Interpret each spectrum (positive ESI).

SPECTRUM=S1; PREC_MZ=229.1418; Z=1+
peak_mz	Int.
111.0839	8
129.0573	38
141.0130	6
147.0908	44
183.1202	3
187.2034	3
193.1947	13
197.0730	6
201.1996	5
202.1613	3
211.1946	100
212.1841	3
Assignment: Best ion formula, uncertain: C12H21O4+. A better scan would help confirm this. Some main peaks are unassigned, so the spectrum may be mixed. Retention time: 10.5 min.

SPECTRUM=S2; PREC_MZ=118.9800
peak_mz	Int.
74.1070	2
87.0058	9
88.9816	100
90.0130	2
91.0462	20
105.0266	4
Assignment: Likely inorganic or metal-containing ion. A better scan would help confirm this. Retention time: 10.5 min.

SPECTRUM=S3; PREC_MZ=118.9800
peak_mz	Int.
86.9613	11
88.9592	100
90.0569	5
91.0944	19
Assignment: Likely inorganic or metal-containing ion. A better scan would help confirm this. Retention time: 10.5 min.

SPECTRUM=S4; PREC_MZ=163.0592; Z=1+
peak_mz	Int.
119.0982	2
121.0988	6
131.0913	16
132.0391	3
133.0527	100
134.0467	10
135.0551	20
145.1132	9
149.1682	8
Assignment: Best ion formula, uncertain: C6H11O5+. A better scan would help confirm this. Some main peaks are unassigned, so the spectrum may be mixed. Retention time: 10.6 min.

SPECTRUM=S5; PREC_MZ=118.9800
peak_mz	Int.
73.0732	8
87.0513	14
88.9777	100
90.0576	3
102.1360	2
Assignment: Likely inorganic or metal-containing ion. A better scan would help confirm this. Retention time: 10.5 min.

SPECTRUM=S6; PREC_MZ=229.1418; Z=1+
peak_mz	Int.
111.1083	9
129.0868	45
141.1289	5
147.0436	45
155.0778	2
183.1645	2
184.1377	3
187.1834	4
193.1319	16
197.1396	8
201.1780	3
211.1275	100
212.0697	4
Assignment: Best ion formula, uncertain: C12H21O4+. A better scan would help confirm this. Some main peaks are unassigned, so the spectrum may be mixed. Retention time: 10.5 min.

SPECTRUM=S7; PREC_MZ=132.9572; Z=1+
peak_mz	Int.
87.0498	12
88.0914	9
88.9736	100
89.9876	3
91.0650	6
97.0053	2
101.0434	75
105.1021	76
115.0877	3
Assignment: Likely inorganic or metal-containing ion. A better scan would help confirm this. Retention time: 10.5 min.

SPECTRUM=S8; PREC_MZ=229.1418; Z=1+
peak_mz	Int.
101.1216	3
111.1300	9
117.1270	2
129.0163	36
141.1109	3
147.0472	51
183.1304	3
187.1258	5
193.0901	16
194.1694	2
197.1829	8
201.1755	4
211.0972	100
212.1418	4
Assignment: Best ion formula, uncertain: C12H21O4+. A better scan would help confirm this. Some main peaks are unassigned, so the spectrum may be mixed. Retention time: 10.5 min.

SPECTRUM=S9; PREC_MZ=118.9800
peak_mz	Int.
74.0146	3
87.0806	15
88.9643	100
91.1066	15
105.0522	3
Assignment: Likely inorganic or metal-containing ion. A better scan would help confirm this. Retention time: 10.5 min.

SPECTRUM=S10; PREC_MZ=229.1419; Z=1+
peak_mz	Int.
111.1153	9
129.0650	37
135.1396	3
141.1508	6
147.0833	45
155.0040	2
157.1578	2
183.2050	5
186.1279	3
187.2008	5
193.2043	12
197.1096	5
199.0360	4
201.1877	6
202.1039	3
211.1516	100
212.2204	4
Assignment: Best ion formula, uncertain: C12H21O4+. A better scan would help confirm this. Some main peaks are unassigned, so the spectrum may be mixed. Retention time: 10.5 min.

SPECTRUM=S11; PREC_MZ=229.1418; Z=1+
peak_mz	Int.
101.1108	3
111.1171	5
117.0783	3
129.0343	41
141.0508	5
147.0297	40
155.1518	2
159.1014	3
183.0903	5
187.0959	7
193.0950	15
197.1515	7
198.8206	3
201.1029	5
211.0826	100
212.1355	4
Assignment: Best ion formula, uncertain: C12H21O4+. A better scan would help confirm this. Some main peaks are unassigned, so the spectrum may be mixed. Retention time: 10.5 min.

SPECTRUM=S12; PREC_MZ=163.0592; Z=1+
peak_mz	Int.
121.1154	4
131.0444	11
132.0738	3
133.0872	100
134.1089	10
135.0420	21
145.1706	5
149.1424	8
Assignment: Best ion formula, uncertain: C6H11O5+. A better scan would help confirm this. Some main peaks are unassigned, so the spectrum may be mixed. Retention time: 10.5 min.

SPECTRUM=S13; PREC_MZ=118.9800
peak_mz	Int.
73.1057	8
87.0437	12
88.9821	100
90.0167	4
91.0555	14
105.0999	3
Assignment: Likely inorganic or metal-containing ion. A better scan would help confirm this. Retention time: 10.5 min.

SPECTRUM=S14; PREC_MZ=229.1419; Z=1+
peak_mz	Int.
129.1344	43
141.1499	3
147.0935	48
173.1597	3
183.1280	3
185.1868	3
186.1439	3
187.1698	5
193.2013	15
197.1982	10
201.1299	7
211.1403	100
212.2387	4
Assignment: Best ion formula, uncertain: C12H21O4+. A better scan would help confirm this. Some main peaks are unassigned, so the spectrum may be mixed. Retention time: 10.6 min.

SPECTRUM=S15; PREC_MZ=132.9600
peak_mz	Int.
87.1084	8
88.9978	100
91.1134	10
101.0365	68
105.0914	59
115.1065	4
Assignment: Likely inorganic or metal-containing ion. A better scan would help confirm this. Retention time: 10.6 min.

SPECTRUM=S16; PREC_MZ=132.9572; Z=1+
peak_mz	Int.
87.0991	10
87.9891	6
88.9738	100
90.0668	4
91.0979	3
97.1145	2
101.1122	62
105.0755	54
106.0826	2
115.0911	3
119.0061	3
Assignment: Likely inorganic or metal-containing ion. A better scan would help confirm this. Retention time: 10.6 min.

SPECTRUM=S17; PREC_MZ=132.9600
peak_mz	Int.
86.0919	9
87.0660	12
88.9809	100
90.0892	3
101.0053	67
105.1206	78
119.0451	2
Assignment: Likely inorganic or metal-containing ion. A better scan would help confirm this. Retention time: 10.5 min.

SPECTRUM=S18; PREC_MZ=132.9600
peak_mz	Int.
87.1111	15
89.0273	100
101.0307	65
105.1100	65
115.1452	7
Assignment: Likely inorganic or metal-containing ion. A better scan would help confirm this. Retention time: 10.5 min.

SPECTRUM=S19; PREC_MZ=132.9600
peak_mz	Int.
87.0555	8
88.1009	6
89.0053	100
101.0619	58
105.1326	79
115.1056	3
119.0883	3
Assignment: Likely inorganic or metal-containing ion. A better scan would help confirm this. Retention time: 10.5 min.

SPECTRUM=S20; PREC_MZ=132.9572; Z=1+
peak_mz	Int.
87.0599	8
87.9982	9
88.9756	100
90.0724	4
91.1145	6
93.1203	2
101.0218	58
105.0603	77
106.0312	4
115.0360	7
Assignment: Likely inorganic or metal-containing ion. A better scan would help confirm this. Retention time: 10.5 min.

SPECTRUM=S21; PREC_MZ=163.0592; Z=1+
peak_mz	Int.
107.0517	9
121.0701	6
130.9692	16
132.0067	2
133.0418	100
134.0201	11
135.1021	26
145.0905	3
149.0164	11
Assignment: Best ion formula, uncertain: C6H11O5+. A better scan would help confirm this. Some main peaks are unassigned, so the spectrum may be mixed. Retention time: 10.6 min.

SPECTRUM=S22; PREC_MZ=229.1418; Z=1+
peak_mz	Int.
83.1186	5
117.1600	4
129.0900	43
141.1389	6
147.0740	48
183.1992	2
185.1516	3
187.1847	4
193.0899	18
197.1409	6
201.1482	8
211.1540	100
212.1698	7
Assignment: Best ion formula, uncertain: C12H21O4+. A better scan would help confirm this. Some main peaks are unassigned, so the spectrum may be mixed. Retention time: 10.6 min.

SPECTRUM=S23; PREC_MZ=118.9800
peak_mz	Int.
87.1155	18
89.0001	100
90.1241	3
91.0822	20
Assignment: Likely inorganic or metal-containing ion. A better scan would help confirm this. Retention time: 10.5 min.

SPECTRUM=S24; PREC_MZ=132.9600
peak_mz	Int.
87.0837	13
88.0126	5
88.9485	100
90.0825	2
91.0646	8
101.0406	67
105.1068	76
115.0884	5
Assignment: Likely inorganic or metal-containing ion. A better scan would help confirm this. Retention time: 10.5 min.

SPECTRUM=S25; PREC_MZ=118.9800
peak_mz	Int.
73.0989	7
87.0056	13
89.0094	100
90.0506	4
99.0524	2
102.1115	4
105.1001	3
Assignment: Likely inorganic or metal-containing ion. A better scan would help confirm this. Retention time: 10.6 min.

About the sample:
Sample origin: Homo sapiens
Acquired on: LTQ Orbitrap Velos (Thermo Scientific)
Run details: material: maternal plasma
Data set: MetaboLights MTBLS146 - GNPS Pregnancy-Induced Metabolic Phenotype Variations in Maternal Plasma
